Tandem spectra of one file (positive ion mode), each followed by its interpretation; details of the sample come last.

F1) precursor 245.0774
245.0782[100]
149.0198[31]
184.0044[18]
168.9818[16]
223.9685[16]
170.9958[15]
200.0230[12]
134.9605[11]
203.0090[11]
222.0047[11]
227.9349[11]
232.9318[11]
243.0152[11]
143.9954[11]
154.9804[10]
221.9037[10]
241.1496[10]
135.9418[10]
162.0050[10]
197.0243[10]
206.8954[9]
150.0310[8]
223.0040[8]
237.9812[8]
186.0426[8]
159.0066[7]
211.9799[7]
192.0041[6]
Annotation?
Ion formula probably C12H14NaO4+. This scan alone may not settle the call. Some main peaks are unassigned, so the spectrum may be mixed. tR 5.1 min.

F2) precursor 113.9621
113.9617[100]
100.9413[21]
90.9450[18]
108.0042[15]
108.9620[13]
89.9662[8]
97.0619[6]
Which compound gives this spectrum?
Likely inorganic or metal-containing ion. Confidence 0.80. tR 1.7 min.

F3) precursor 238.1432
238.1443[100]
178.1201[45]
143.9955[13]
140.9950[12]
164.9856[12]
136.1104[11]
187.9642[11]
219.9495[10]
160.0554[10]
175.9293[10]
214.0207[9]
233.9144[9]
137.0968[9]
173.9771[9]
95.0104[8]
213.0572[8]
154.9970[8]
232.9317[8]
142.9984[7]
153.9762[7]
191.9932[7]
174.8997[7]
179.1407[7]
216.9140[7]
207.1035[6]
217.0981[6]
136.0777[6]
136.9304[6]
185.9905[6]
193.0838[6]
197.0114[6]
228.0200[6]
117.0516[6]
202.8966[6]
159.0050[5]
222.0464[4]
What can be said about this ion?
Composition C13H20NO3+; not identified further. This scan alone may not settle the call. Some main peaks are unassigned, so the spectrum may be mixed. tR 4.7 min.

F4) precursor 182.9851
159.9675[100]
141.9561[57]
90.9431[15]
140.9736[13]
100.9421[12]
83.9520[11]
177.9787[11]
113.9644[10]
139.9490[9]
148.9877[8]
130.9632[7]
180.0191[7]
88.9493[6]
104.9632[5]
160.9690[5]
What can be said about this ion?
Likely inorganic or metal-containing ion. Confidence 0.80. tR 0.8 min.

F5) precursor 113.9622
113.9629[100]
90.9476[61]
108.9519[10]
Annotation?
Likely iron adduct ion: FeC2H4NO+. This scan alone may not settle the call. Confidence 0.93. tR 3.4 min.

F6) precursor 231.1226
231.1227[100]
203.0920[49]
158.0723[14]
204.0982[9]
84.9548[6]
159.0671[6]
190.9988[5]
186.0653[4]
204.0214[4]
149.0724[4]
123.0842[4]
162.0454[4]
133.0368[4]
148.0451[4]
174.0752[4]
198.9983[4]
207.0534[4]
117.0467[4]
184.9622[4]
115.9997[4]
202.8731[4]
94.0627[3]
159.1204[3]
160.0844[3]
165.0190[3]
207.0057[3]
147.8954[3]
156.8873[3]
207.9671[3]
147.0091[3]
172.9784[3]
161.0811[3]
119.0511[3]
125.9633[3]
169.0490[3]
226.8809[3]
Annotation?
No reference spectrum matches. Ranked ion formulas (unconfirmed): C11H19O5+ (score 0.09, explains 28%). Losses from the precursor: C2H4 to 203.0920. tR 0.3 min.

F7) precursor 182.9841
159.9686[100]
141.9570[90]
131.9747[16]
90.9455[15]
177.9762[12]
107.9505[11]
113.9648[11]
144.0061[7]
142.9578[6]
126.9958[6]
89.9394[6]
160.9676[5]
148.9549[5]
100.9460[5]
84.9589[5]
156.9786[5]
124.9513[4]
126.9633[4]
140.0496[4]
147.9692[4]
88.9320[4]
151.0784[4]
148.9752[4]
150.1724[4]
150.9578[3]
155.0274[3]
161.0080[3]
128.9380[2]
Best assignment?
Likely inorganic or metal-containing ion. Confidence 0.80. tR 0.3 min.

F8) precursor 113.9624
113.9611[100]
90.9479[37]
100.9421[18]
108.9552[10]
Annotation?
Likely inorganic or metal-containing ion. This scan alone may not settle the call. Confidence 0.68. tR 2.5 min.

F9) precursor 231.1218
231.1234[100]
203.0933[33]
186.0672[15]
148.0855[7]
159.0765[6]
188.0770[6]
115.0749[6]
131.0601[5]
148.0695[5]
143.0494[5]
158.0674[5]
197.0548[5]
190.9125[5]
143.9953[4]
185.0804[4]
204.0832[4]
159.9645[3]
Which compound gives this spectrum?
Likely formula C12H14N4O ([M+H]+, ion C12H15N4O+). This scan alone may not settle the call. Confidence 0.75. tR 1.7 min.
Fragment ions: 231.1234 = precursor; 203.0933 = C10H11N4O+ (C2H4 lost); 186.0672 = C10H8N3O+ (C2H7N lost); 185.0804 = C10H9N4+ (C2H6O lost); 148.0855 = C8H10N3+ (C4H5NO lost); 143.0494 = C10H7O+ (C2H8N4 lost); 131.0601 = C8H7N2+

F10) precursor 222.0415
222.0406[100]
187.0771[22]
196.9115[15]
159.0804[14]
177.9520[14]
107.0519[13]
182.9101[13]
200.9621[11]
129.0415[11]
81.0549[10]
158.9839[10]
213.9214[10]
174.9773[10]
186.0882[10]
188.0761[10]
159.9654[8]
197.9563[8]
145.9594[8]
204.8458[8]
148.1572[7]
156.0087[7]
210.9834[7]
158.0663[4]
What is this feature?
Ion formula probably C10H9ClN3O+. This scan alone may not settle the call. tR 1.7 min.

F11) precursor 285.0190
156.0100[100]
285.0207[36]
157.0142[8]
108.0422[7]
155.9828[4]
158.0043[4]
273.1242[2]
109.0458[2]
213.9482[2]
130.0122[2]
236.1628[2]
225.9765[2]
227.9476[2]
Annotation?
Tentatively Sulfachloropyridazine, Nc1ccc(S(=O)(=O)Nc2ccc(Cl)nn2)cc1 (C10H9ClN4O2S, [M+H]+). Confidence 0.62. tR 2.2 min.
Fragment ions: 285.0207 = precursor; 156.0100 = C6H6NO2S+
Candidates for C10H9ClN4O2S [M+H]+, with the chance of each: Sulfachloropyridazine, Nc1ccc(S(=O)(=O)Nc2ccc(Cl)nn2)cc1 0.62; other 0.38

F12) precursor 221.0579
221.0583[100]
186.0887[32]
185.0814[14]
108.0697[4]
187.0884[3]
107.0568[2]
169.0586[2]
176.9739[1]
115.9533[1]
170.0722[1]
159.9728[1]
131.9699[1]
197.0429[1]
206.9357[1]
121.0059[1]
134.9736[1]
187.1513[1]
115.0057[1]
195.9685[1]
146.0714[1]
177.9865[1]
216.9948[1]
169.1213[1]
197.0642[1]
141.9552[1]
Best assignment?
Likely formula C10H9ClN4 ([M+H]+, ion C10H10ClN4+). This scan alone may not settle the call. Confidence 0.92. tR 1.3 min.
Fragment ions: 221.0583 = precursor; 185.0814 = C10H9N4+ (HCl lost)

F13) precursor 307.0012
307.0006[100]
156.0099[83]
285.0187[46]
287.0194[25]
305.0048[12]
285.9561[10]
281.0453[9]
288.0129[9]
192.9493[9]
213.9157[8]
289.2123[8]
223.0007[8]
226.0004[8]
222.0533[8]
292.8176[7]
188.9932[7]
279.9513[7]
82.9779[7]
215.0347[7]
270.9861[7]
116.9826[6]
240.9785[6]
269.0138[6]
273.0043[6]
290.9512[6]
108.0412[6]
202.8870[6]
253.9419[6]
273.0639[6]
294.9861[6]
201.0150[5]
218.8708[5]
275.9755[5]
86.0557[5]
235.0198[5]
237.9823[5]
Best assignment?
Composition C10H9ClN4NaO2S+; not identified further. This ion alone may not settle the call. tR 2.3 min.

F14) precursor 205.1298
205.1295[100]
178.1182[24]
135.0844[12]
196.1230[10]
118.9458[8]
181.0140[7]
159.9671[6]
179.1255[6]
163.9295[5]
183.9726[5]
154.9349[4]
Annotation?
Ion formula probably C10H18N2NaO+. This scan alone may not settle the call. tR 2.9 min.

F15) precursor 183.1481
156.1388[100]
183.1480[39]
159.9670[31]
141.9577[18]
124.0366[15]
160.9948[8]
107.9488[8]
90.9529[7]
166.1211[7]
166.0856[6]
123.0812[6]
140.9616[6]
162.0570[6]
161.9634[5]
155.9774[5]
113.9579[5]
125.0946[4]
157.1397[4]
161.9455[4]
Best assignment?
Likely formula C10H18N2O ([M+H]+, ion C10H19N2O+). This scan alone may not settle the call. Confidence 0.92. tR 2.9 min.
Fragment ions: 183.1480 = precursor; 166.1211 = C10H16NO+ (NH3 lost); 156.1388 = C9H18NO+ (HCN lost); 123.0812 = C8H11O+ (C2H8N2 lost)

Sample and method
Mass spectrometer: maXis 4G
Run type: blank
Project: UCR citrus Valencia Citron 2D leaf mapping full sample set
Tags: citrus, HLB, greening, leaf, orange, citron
